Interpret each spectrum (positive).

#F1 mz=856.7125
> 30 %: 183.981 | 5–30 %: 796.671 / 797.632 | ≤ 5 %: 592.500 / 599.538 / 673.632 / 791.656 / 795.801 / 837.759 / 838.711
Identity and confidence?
Tentative composition C50H99NO7P+. This scan alone may not settle the call. Elutes at 24.7 min.

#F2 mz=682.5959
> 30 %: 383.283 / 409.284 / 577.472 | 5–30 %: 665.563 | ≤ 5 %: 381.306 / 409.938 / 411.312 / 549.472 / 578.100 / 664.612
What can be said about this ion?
Tentative composition C41H80NO6+. Some main peaks are unassigned, so the spectrum may be mixed. Elutes at 24.7 min.

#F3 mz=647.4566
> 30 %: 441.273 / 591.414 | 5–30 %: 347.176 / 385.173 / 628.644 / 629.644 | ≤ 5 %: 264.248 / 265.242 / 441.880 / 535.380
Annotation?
The ion is C42H64O3P+. This scan alone may not settle the call. Elutes at 24.8 min.

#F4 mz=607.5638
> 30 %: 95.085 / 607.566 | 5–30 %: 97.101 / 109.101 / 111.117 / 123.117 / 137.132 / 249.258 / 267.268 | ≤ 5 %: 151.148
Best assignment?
The ion is C39H75O4+. Class: Glycerolipids. Elutes at 24.9 min.
Fragment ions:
95.085 = C7H11+
97.101 = C7H13+
109.101 = C8H13+
111.117 = C8H15+
123.117 = C9H15+
137.132 = C10H17+
151.148 = C11H19+
249.258 = C18H33+
267.268 = C18H35O+
607.566 = C39H75O4+ precursor

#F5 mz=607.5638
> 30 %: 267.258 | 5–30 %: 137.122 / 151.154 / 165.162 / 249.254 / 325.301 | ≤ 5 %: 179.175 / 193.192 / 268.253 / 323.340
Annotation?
The ion is C39H75O4+. This scan alone may not settle the call. Elutes at 24.9 min.

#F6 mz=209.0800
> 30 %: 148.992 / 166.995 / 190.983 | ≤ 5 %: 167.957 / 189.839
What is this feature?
The ion is C11H13O4+. This scan alone may not settle the call. Some main peaks are unassigned, so the spectrum may be mixed. Elutes at 24.9 min.

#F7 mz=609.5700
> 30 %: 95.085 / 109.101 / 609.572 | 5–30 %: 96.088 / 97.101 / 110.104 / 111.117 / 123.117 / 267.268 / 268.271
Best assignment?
Low-mass fragments fit 123.117 C9H15+, 111.117 C8H15+, 109.101 C8H13+, 97.101 C7H13+, 95.085 C7H11+. Ranked ion formulas (unconfirmed): C41H73N2O+, score 0.14. Elutes at 25.0 min.

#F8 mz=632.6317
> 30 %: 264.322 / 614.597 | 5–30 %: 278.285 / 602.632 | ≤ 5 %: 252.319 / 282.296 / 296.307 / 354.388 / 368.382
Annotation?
Tentative composition C42H82NO2+. Elutes at 25.1 min.
Fragment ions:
614.597 = C42H78O2+•

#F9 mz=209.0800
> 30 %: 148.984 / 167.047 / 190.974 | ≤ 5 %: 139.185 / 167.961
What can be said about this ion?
Tentative composition C11H13O4+. This scan alone may not settle the call. Some main peaks are unassigned, so the spectrum may be mixed. Elutes at 25.3 min.

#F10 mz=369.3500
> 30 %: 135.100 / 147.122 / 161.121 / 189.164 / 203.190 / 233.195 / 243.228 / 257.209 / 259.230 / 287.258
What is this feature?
Tentative composition C27H45+. This scan alone may not settle the call. Some main peaks are unassigned, so the spectrum may be mixed. Elutes at 25.3 min.

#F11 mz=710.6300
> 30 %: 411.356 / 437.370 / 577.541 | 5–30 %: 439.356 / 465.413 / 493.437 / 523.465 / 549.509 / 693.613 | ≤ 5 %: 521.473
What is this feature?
The ion is C43H84NO6+. This scan alone may not settle the call. Elutes at 25.3 min.

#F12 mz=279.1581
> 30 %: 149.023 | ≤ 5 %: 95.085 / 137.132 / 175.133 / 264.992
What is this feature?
Likely formula C16H22O4 ([M+H]+, ion C16H23O4+). Class: Benzene and substituted derivatives. Elutes at 25.4 min.
Fragment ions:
149.023 = C8H5O3+
Possible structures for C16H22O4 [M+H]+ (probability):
0.30 Dibutyl phthalate, CCCCOC(=O)c1ccccc1C(=O)OCCCC
0.06 Octyl hydrogen phthalate, CCCCCCCCOC(=O)c1ccccc1C(=O)O
0.06 Diisobutyl phthalate, CC(C)COC(=O)c1ccccc1C(=O)OCC(C)C
0.58 something else

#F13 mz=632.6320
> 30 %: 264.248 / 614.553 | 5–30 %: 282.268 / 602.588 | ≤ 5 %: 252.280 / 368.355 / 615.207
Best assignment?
The ion is C42H82NO2+. This scan alone may not settle the call. Some main peaks are unassigned, so the spectrum may be mixed. Elutes at 25.4 min.

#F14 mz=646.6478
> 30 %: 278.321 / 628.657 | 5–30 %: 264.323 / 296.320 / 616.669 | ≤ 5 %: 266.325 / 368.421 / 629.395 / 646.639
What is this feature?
The ion is C43H84NO2+. This scan alone may not settle the call. Some main peaks are unassigned, so the spectrum may be mixed. Elutes at 25.4 min.

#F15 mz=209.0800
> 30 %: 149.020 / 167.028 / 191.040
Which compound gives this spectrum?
Tentative composition C11H13O4+. Some main peaks are unassigned, so the spectrum may be mixed. Elutes at 25.5 min.

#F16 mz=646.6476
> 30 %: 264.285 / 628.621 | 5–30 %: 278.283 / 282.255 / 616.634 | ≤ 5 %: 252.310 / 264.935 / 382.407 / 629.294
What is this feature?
The ion is C43H84NO2+. This scan alone may not settle the call. Elutes at 25.6 min.

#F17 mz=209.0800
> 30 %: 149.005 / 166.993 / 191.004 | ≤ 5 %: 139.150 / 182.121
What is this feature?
The ion is C11H13O4+. This scan alone may not settle the call. Some main peaks are unassigned, so the spectrum may be mixed. Elutes at 25.6 min.

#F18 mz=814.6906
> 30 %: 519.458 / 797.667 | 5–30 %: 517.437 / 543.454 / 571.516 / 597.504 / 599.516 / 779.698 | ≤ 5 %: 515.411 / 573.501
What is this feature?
The ion is C51H92NO6+. Elutes at 25.7 min.

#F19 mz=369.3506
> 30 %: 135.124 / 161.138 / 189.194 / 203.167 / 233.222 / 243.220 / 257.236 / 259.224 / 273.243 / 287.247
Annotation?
The ion is C27H45+. This scan alone may not settle the call. Some main peaks are unassigned, so the spectrum may be mixed. Elutes at 25.7 min.

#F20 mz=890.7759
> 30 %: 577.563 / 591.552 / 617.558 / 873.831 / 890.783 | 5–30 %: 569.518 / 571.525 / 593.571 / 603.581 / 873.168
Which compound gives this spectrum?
Tentative composition C55H104NO7+. This scan alone may not settle the call. Elutes at 25.8 min.

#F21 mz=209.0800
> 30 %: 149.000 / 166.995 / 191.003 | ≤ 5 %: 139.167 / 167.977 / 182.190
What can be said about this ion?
Tentative composition C11H13O4+. This scan alone may not settle the call. Some main peaks are unassigned, so the spectrum may be mixed. Elutes at 25.8 min.

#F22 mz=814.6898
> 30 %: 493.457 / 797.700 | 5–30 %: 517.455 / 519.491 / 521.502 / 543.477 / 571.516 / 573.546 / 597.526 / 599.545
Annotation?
Tentative composition C51H92NO6+. This scan alone may not settle the call. Elutes at 25.8 min.

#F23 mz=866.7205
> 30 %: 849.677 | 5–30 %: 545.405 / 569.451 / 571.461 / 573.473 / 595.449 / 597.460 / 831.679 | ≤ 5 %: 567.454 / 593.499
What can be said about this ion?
Tentative composition C55H96NO6+. Elutes at 25.9 min.

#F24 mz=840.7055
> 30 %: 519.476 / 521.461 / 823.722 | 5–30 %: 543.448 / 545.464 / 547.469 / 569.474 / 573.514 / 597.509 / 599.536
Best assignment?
Tentative composition C53H94NO6+. Elutes at 26.0 min.

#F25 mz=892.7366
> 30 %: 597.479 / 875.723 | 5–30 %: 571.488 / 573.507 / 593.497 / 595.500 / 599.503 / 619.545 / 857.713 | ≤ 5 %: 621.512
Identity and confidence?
The ion is C57H98NO6+. Elutes at 26.0 min.

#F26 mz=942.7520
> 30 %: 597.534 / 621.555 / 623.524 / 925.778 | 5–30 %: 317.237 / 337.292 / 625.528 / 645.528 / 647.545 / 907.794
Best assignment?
Tentative composition C61H100NO6+. Elutes at 26.0 min.

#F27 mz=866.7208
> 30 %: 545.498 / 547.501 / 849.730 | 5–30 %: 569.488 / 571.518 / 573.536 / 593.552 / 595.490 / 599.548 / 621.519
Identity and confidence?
Tentative composition C55H96NO6+. Elutes at 26.1 min.

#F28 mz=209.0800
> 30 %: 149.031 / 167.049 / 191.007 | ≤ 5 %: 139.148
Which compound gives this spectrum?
Tentative composition C11H13O4+. Some main peaks are unassigned, so the spectrum may be mixed. Elutes at 26.1 min.

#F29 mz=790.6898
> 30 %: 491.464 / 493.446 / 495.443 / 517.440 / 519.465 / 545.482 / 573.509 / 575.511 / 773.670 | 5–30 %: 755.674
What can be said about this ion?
The ion is C49H92NO6+. This scan alone may not settle the call. Elutes at 26.1 min.

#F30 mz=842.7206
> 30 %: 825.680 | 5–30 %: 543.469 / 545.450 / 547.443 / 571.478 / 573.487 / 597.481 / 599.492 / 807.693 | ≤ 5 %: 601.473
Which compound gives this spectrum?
The ion is C53H96NO6+. Elutes at 26.2 min.

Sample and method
Instrument: LTQ Velos ETD
Study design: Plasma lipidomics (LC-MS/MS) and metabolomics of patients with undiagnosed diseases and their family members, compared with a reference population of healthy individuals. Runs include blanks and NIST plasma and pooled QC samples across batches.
Run type: pooled QC
Method: LC-MS/MS lipidomics, positive mode
Data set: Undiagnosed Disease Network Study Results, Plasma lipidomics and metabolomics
